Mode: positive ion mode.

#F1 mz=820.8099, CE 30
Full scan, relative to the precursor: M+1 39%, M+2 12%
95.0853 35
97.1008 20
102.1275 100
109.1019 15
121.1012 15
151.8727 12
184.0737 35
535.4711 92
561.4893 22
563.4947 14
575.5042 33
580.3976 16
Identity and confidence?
By mass alone: 121.1012 C9H13+, 102.1275 C6H16N+, 97.1008 C7H13+, 95.0853 C7H11+. Observed at 20.9 min.

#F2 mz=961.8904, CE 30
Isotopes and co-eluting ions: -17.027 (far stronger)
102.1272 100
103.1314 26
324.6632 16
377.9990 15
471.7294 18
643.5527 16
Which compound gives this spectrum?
Tentative composition C60H117N2O6+. This ion alone may not settle the call. Estimated probability 0.83. Observed at 20.9 min.
Fragment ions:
- m/z 102.1272 C6H16N+

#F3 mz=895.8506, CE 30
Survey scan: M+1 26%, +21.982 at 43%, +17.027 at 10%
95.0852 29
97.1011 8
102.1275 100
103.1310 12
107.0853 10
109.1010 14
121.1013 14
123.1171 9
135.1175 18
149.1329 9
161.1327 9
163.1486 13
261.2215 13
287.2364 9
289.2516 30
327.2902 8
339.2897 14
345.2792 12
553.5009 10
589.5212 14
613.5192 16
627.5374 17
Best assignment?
Tentative composition C56H112NO6+. What was isolated is the M+1 isotope of that ion. Estimated probability 0.81. Observed at 20.9 min.

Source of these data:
Instrument: Thermo Orbitrap ID-X Tribrid
Run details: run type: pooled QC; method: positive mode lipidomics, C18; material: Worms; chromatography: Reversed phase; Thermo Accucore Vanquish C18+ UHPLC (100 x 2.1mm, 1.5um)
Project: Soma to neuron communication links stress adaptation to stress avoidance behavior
